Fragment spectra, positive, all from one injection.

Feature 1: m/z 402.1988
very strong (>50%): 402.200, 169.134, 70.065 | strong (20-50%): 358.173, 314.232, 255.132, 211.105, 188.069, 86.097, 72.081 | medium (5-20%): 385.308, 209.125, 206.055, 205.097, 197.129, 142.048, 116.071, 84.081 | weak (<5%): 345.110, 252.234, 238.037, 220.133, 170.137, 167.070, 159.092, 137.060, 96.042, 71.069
C19H29N3NaO5+; most likely C19H29N3O5 as [M+Na]+. No structure assigned. Likely class: Polypeptides. Retention time: 2.9 min.
Structure candidates for C19H29N3O5 [M+Na]+, most likely first: Thr-Ile-Phe, CCC(C)C(NC(=O)C(N)C(C)O)C(=O)NC(Cc1ccccc1)C(=O)O, p=0.11; other, p=0.89
Assigned peaks: m/z 402.200 C19H29N3NaO5+ (precursor); m/z 358.173 C17H25N3NaO4+ loss of C2H4O; m/z 255.132 C10H20N2NaO4+; m/z 220.133 C13H18NO2+; m/z 211.105 C8H16N2NaO3+; m/z 209.125 C9H18N2NaO2+; m/z 206.055 C9H11NaO4+•; m/z 205.097 C11H13N2O2+; m/z 197.129 C10H17N2O2+; m/z 188.069 C9H11NNaO2+; m/z 169.134 C9H17N2O+; m/z 167.070 C9H11O3+; m/z 159.092 C10H11N2+; m/z 142.048 C4H9NNaO3+; m/z 137.060 C8H9O2+; m/z 116.071 C5H10NO2+; m/z 96.042 C3H7NNaO+; m/z 86.097 C5H12N+; m/z 84.081 C5H10N+; m/z 72.081 C4H10N+; m/z 70.065 C4H8N+

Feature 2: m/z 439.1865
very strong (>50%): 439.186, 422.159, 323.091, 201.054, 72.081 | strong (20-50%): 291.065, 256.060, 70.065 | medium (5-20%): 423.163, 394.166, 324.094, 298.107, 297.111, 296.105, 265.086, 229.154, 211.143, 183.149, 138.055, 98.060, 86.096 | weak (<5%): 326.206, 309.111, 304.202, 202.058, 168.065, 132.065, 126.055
C24H27N2O6+; most likely C24H26N2O6 as [M+H]+. No structure assigned. Retention time: 3.0 min.
Assigned peaks: m/z 439.186 C24H27N2O6+ (precursor); m/z 422.159 C24H24NO6+ loss of NH3; m/z 394.166 C23H24NO5+ loss of CH3NO; m/z 323.091 C19H15O5+; m/z 309.111 C19H17O4+; m/z 298.107 C17H16NO4+; m/z 291.065 C18H11O4+; m/z 265.086 C17H13O3+; m/z 256.060 C14H10NO4+; m/z 211.143 C11H19N2O2+; m/z 201.054 C12H9O3+; m/z 183.149 C10H19N2O+; m/z 168.065 C8H10NO3+; m/z 138.055 C7H8NO2+; m/z 132.065 C5H10NO3+; m/z 126.055 C6H8NO2+; m/z 98.060 C5H8NO+; m/z 86.096 C5H12N+; m/z 72.081 C4H10N+; m/z 70.065 C4H8N+

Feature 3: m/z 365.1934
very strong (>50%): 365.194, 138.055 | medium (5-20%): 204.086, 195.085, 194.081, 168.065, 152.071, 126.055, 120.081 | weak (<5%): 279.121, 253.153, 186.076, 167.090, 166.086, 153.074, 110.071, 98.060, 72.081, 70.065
Low-mass fragments fit 152.071 C8H10NO2+, 138.055 C7H8NO2+, 126.055 C6H8NO2+, 120.081 C8H10N+, 72.081 C4H10N+, 70.065 C4H8N+. Retention time: 2.9 min.

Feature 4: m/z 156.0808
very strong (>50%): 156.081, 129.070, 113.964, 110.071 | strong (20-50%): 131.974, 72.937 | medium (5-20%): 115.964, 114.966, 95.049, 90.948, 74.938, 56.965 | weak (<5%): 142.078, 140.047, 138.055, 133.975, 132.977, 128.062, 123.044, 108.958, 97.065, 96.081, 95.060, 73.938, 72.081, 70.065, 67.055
Tentative composition C11H10N+. Possibly formed in the source. Some main peaks are unassigned, so the spectrum may be mixed. Retention time: 2.8 min.

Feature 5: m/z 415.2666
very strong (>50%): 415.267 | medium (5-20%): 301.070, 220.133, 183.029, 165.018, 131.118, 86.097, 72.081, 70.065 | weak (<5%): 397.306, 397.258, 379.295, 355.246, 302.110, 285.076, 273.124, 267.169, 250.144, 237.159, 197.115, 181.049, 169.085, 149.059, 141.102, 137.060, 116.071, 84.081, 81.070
Losses from the precursor: H2O to 397.258, C2H4O2 to 355.246. Low-mass fragments fit 141.102 C7H13N2O+, 131.118 C6H15N2O+, 116.071 C5H10NO2+, 86.097 C5H12N+, 84.081 C5H10N+, 81.070 C6H9+, 72.081 C4H10N+, 70.065 C4H8N+. Retention time: 2.9 min.

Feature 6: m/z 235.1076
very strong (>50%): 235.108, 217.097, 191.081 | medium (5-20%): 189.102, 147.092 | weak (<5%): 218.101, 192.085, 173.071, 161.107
[M+H]+ of C12H14N2O3; best candidate, uncertain: 4-(2-hydroxyethyl)-6,7-dimethyl-1H-quinoxaline-2,3-dione, Cc1cc2[nH]c(=O)c(=O)n(CCO)c2cc1C. Retention time: 2.9 min.
Structure candidates for C12H14N2O3 [M+H]+, most likely first: 4-(2-hydroxyethyl)-6,7-dimethyl-1H-quinoxaline-2,3-dione, Cc1cc2[nH]c(=O)c(=O)n(CCO)c2cc1C, p=0.56; other, p=0.44
Assigned peaks: m/z 235.108 C12H15N2O3+ (precursor); m/z 217.097 C12H13N2O2+ loss of H2O; m/z 191.081 C10H11N2O2+ loss of C2H4O; m/z 189.102 C11H13N2O+ loss of CH2O2; m/z 173.071 C10H9N2O+ loss of C2H6O2; m/z 161.107 C10H13N2+ loss of C2H2O3; m/z 147.092 C9H11N2+ loss of C3H4O3

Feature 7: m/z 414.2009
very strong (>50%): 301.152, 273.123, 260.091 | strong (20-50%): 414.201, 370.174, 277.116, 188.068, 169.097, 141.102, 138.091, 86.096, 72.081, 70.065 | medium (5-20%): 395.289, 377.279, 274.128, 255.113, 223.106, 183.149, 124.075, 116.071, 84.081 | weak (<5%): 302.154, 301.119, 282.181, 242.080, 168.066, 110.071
Low-mass fragments fit 169.097 C8H13N2O2+, 141.102 C7H13N2O+, 138.091 C8H12NO+, 124.075 C7H10NO+, 116.071 C5H10NO2+, 86.096 C5H12N+, 84.081 C5H10N+, 72.081 C4H10N+, 70.065 C4H8N+. Retention time: 2.8 min.

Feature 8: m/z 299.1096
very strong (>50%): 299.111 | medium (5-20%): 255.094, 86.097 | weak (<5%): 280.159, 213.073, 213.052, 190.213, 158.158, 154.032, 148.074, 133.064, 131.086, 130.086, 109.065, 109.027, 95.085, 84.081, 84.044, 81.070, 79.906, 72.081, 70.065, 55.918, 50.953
Low-mass fragments fit 131.086 C10H11+, 130.086 C6H12NO2+, 109.065 C7H9O+, 95.085 C7H11+, 86.097 C5H12N+, 84.081 C5H10N+, 84.044 C4H6NO+, 81.070 C6H9+, 72.081 C4H10N+, 70.065 C4H8N+. Retention time: 2.8 min.

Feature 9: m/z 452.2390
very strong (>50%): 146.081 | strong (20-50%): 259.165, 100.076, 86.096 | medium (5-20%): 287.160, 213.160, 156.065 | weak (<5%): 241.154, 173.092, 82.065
C22H34N3O7+; most likely C22H33N3O7 as [M+H]+. No structure assigned. Likely class: Carboxylic acids and derivatives. Retention time: 3.0 min.
Assigned peaks: m/z 287.160 C13H23N2O5+; m/z 259.165 C12H23N2O4+; m/z 241.154 C12H21N2O3+; m/z 213.160 C11H21N2O2+; m/z 156.065 C7H10NO3+; m/z 146.081 C6H12NO3+; m/z 100.076 C5H10NO+; m/z 86.096 C5H12N+

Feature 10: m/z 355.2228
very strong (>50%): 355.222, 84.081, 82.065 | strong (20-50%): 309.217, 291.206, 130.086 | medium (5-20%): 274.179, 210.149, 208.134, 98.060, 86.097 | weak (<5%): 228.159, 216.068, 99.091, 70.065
C18H31N2O5+; most likely C18H30N2O5 as [M+H]+. No structure assigned. This scan alone may not settle the call. Retention time: 2.9 min.
Assigned peaks: m/z 355.222 C18H31N2O5+ (precursor); m/z 309.217 C17H29N2O3+ loss of CH2O2; m/z 291.206 C17H27N2O2+ loss of CH2O2 + H2O; m/z 274.179 C17H24NO2+ loss of CH7NO3; m/z 228.159 C12H22NO3+; m/z 210.149 C12H20NO2+; m/z 208.134 C12H18NO2+; m/z 130.086 C6H12NO2+; m/z 99.091 C5H11N2+; m/z 98.060 C5H8NO+; m/z 86.097 C5H12N+; m/z 84.081 C5H10N+; m/z 82.065 C5H8N+; m/z 70.065 C4H8N+

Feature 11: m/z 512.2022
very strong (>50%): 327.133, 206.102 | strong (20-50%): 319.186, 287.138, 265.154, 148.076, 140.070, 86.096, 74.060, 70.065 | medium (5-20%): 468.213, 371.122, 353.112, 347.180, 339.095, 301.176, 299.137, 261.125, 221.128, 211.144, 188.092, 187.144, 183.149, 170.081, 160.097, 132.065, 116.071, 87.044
Losses from the precursor: CO2 to 468.213. Low-mass fragments fit 170.081 C8H12NO3+, 160.097 C7H14NO3+, 140.070 C7H10NO2+, 132.065 C5H10NO3+, 116.071 C5H10NO2+, 87.044 C4H7O2+, 86.096 C5H12N+, 74.060 C3H8NO+, 70.065 C4H8N+. Ranked ion formulas (unconfirmed): C26H30N3O8+ (100% of fragment height). Retention time: 2.9 min.

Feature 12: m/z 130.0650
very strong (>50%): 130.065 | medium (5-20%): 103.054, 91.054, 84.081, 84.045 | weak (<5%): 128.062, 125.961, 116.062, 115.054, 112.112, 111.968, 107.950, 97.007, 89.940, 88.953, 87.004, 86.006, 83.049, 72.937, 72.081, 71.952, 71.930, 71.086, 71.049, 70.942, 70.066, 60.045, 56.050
Tentative composition C9H8N+. Possibly formed in the source. Retention time: 2.8 min.

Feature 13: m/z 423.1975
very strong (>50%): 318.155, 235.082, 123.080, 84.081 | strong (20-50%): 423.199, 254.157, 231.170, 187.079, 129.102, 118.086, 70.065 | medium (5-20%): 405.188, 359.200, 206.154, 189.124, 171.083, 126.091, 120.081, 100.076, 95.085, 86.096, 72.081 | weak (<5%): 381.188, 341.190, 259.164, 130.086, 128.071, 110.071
C18H35N2O5S2+; most likely C18H34N2O5S2 as [M+H]+. No structure assigned. Likely class: Carboxylic acids and derivatives. Retention time: 2.9 min.
Assigned peaks: m/z 423.199 C18H35N2O5S2+ (precursor); m/z 405.188 C18H33N2O4S2+ loss of H2O; m/z 359.200 C17H31N2O4S+ loss of CH4OS; m/z 318.155 C15H28NO2S2+; m/z 259.164 C12H23N2O4+; m/z 254.157 C14H24NOS+; m/z 235.082 C10H19O2S2+; m/z 231.170 C11H23N2O3+; m/z 206.154 C13H20NO+; m/z 189.124 C8H17N2O3+; m/z 187.079 C9H15O2S+; m/z 171.083 C9H15OS+; m/z 130.086 C6H12NO2+; m/z 129.102 C6H13N2O+; m/z 126.091 C7H12NO+; m/z 123.080 C8H11O+; m/z 120.081 C8H10N+; m/z 118.086 C5H12NO2+; m/z 100.076 C5H10NO+; m/z 95.085 C7H11+; m/z 86.096 C5H12N+; m/z 84.081 C5H10N+; m/z 72.081 C4H10N+; m/z 70.065 C4H8N+

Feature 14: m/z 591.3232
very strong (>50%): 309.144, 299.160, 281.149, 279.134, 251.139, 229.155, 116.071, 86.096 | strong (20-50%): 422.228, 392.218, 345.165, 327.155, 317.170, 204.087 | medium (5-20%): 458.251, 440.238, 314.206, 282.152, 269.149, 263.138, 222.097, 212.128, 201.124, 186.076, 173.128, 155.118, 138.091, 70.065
C26H47N4O11+; most likely C26H46N4O11 as [M+H]+. No structure assigned. Retention time: 2.9 min.
Assigned peaks: m/z 458.251 C21H36N3O8+; m/z 440.238 C21H34N3O7+; m/z 422.228 C23H34O7+•; m/z 392.218 C22H32O6+•; m/z 345.165 C15H25N2O7+; m/z 327.155 C15H23N2O6+; m/z 317.170 C14H25N2O6+; m/z 314.206 C15H28N3O4+; m/z 309.144 C15H21N2O5+; m/z 299.160 C14H23N2O5+; m/z 281.149 C14H21N2O4+; m/z 279.134 C14H19N2O4+; m/z 269.149 C13H21N2O4+; m/z 263.138 C14H19N2O3+; m/z 251.139 C13H19N2O3+; m/z 229.155 C11H21N2O3+; m/z 222.097 C8H16NO6+; m/z 212.128 C11H18NO3+; m/z 204.087 C8H14NO5+; m/z 201.124 C9H17N2O3+; m/z 186.076 C8H12NO4+; m/z 173.128 C8H17N2O2+; m/z 155.118 C8H15N2O+; m/z 138.091 C8H12NO+; m/z 116.071 C5H10NO2+; m/z 86.096 C5H12N+; m/z 70.065 C4H8N+

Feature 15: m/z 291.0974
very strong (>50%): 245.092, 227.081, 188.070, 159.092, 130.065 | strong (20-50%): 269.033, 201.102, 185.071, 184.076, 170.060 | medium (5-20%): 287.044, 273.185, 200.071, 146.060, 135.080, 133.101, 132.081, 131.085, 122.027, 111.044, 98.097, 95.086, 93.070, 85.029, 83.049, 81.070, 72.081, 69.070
[M+H]+ of C14H14N2O5; best candidate, uncertain: Malonyltryptophan, O=C(O)CC(=O)NC(Cc1c[nH]c2ccccc12)C(=O)O. Likely class: Carboxylic acids and derivatives. Retention time: 2.9 min.
Structure candidates for C14H14N2O5 [M+H]+, most likely first: Malonyltryptophan, O=C(O)CC(=O)NC(Cc1c[nH]c2ccccc12)C(=O)O, p=0.64; other, p=0.36
Assigned peaks: m/z 245.092 C13H13N2O3+ loss of CH2O2; m/z 227.081 C13H11N2O2+ loss of CH2O2 + H2O; m/z 201.102 C12H13N2O+ loss of C2H2O4; m/z 200.071 C12H10NO2+ loss of C2H5NO3; m/z 188.070 C11H10NO2+; m/z 185.071 C11H9N2O+; m/z 184.076 C12H10NO+; m/z 170.060 C11H8NO+; m/z 159.092 C10H11N2+; m/z 146.060 C9H8NO+; m/z 135.080 C9H11O+; m/z 133.101 C10H13+; m/z 132.081 C9H10N+; m/z 131.085 C10H11+; m/z 130.065 C9H8N+; m/z 111.044 C6H7O2+; m/z 95.086 C7H11+; m/z 93.070 C7H9+; m/z 85.029 C4H5O2+; m/z 83.049 C5H7O+; m/z 81.070 C6H9+; m/z 72.081 C4H10N+; m/z 69.070 C5H9+

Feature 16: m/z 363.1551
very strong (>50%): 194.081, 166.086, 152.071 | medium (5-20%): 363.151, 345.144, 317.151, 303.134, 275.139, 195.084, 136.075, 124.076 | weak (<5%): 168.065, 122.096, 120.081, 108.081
Tentative composition C18H23N2O6+. Retention time: 2.9 min.
Assigned peaks: m/z 363.151 C18H23N2O6+ (precursor); m/z 345.144 C18H21N2O5+ loss of H2O; m/z 317.151 C17H21N2O4+ loss of CH2O2; m/z 303.134 C16H19N2O4+ loss of C2H4O2; m/z 275.139 C15H19N2O3+ loss of C3H4O3; m/z 194.081 C10H12NO3+; m/z 166.086 C9H12NO2+; m/z 152.071 C8H10NO2+; m/z 136.075 C8H10NO+; m/z 124.076 C7H10NO+; m/z 108.081 C7H10N+

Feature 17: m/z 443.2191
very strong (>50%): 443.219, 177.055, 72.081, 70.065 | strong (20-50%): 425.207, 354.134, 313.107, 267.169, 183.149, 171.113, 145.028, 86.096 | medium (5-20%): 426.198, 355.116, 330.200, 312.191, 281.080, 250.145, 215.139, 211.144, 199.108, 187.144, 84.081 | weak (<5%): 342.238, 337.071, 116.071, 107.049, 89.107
Ion formula C24H31N2O6+; adduct and structure open. This scan alone may not settle the call. Retention time: 2.9 min.
Assigned peaks: m/z 443.219 C24H31N2O6+ (precursor); m/z 425.207 C24H29N2O5+ loss of H2O; m/z 355.116 C20H19O6+ loss of C4H12N2; m/z 354.134 C20H20NO5+ loss of C4H11NO; m/z 313.107 C18H17O5+; m/z 281.080 C17H13O4+; m/z 267.169 C14H23N2O3+; m/z 215.139 C10H19N2O3+; m/z 211.144 C11H19N2O2+; m/z 199.108 C9H15N2O3+; m/z 187.144 C9H19N2O2+; m/z 183.149 C10H19N2O+; m/z 177.055 C10H9O3+; m/z 171.113 C8H15N2O2+; m/z 145.028 C9H5O2+; m/z 116.071 C5H10NO2+; m/z 107.049 C7H7O+; m/z 89.107 C4H13N2+; m/z 86.096 C5H12N+; m/z 84.081 C5H10N+; m/z 72.081 C4H10N+; m/z 70.065 C4H8N+

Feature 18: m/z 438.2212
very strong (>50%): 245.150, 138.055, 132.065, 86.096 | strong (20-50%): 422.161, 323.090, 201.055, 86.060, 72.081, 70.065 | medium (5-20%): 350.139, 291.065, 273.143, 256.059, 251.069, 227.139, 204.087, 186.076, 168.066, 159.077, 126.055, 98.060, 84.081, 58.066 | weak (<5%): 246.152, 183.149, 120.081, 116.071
Low-mass fragments fit 168.066 C8H10NO3+, 159.077 C6H11N2O3+, 138.055 C7H8NO2+, 132.065 C5H10NO3+, 98.060 C5H8NO+, 86.096 C5H12N+, 86.060 C4H8NO+, 84.081 C5H10N+, 72.081 C4H10N+, 70.065 C4H8N+, 58.066 C3H8N+. Retention time: 2.9 min.

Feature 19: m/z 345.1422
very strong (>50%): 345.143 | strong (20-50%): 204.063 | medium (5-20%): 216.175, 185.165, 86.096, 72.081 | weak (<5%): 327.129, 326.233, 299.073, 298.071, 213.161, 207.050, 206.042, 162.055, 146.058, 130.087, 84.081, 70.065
Low-mass fragments fit 86.096 C5H12N+, 84.081 C5H10N+, 72.081 C4H10N+, 70.065 C4H8N+. Ranked ion formulas (unconfirmed): C16H22N2NaO5+ (81% of fragment height). Retention time: 2.8 min.

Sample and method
Species: Homo sapiens
MS platform: Q Exactive
Preparation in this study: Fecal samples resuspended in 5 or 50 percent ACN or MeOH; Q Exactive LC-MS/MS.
Run details: extract: 5% acetonitrile; material: feces
Dataset: Fecal characterization test dataset
